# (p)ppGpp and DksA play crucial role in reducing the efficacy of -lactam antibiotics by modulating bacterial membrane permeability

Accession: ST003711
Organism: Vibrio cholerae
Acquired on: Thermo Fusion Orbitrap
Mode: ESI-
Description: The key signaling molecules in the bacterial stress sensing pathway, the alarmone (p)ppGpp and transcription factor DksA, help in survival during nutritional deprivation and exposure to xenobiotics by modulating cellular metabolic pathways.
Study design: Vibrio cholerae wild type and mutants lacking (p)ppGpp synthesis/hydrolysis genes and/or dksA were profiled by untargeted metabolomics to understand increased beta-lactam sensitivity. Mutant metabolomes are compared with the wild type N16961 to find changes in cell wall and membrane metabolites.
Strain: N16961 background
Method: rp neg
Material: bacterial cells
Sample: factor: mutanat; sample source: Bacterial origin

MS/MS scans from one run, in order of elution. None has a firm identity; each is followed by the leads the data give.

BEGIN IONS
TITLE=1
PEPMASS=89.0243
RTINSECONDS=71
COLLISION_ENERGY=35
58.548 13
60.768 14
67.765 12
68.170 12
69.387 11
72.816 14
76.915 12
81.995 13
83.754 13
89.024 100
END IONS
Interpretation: Tentative composition C3H5O3-. This scan alone may not settle the call. Much of the strong signal is not assigned to this ion.

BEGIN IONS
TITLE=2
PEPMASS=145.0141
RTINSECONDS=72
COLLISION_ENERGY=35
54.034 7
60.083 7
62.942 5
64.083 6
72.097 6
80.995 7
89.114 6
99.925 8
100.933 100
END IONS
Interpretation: The ion is C5H5O5-. This scan alone may not settle the call. Much of the strong signal is not assigned to this ion.

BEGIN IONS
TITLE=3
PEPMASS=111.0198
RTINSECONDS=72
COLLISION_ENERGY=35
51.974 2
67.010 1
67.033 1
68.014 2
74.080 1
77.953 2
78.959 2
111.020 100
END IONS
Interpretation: Tentative composition C4H3N2O2-. This scan alone may not settle the call.

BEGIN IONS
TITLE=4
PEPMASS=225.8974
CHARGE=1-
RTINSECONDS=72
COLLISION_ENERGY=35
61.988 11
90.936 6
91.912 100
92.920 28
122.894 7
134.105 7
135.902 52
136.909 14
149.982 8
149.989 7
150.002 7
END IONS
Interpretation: Likely inorganic or metal-containing ion. Confidence 0.80.

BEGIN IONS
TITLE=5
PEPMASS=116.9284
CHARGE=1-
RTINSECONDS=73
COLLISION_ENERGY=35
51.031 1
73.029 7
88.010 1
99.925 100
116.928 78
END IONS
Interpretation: Likely inorganic or metal-containing ion. Confidence 0.65.

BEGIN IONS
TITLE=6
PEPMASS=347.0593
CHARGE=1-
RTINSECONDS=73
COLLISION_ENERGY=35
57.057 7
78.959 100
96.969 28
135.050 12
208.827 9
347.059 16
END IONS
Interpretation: Likely adenosine 5'-monophosphate, Nc1ncnc2c1ncn2C1OC(COP(=O)(O)O)C(O)C1O (C10H14N5O7P, [M-H]-). Class: Purine nucleotides. What was isolated is the M+1 isotope of that ion. Confidence 0.80.

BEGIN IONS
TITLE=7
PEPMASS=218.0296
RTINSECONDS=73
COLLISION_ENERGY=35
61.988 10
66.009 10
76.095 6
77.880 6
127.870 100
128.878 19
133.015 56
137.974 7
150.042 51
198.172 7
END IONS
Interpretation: The ion is C6H5N5NaO3-. This ion alone may not settle the call. Much of the strong signal is not assigned to this ion.

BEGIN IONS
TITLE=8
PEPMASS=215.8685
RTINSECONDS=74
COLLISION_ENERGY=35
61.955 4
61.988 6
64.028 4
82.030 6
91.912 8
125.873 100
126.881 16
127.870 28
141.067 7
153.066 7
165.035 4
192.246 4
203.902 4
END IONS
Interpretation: Likely inorganic or metal-containing ion. Confidence 0.80.

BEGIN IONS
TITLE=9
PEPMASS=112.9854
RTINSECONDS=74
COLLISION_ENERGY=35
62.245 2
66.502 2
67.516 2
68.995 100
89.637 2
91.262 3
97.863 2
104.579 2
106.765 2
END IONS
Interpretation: Ion C2F3O2-, likely [M-H]- of C2HF3O2; structure open. This scan alone may not settle the call. Confidence 0.91.
Possible structures for C2HF3O2 [M-H]- (probability): Trifluoroacetic acid, O=C(O)C(F)(F)F, p=43%; 2,2-difluoro-2-hydroxyacetyl fluoride, O=C(F)C(O)(F)F, p=6%; something else, p=51%
Peak assignments: m/z 68.995 CF3- (CO2 lost)

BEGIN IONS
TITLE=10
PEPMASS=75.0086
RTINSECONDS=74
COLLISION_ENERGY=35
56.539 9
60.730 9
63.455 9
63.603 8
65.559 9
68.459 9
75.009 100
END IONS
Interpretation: The ion is C2H3O3-. This scan alone may not settle the call.

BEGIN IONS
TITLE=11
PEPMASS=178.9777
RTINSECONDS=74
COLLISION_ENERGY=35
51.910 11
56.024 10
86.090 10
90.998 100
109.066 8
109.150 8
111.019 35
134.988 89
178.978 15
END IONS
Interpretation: Mass differences fit CO2 to 134.988.

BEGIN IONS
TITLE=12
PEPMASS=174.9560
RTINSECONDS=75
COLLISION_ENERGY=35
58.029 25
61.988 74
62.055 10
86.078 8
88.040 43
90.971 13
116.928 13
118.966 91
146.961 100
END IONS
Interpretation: Likely inorganic or metal-containing ion. Confidence 0.80.

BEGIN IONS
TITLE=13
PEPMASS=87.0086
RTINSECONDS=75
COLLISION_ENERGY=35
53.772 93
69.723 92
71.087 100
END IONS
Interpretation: Tentative composition C3H3O3-. This ion alone may not settle the call. Much of the strong signal is not assigned to this ion.

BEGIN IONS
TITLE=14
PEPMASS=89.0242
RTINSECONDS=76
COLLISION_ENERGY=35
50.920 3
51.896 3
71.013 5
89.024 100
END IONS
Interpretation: The ion is C3H5O3-. This scan alone may not settle the call.

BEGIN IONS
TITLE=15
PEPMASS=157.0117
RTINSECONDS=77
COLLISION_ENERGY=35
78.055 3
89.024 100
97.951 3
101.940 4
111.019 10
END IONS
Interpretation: Not annotated.

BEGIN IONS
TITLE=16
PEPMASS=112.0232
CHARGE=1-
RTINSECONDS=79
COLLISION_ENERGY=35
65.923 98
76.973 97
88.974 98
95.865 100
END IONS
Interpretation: Likely inorganic or metal-containing ion. Confidence 0.65.
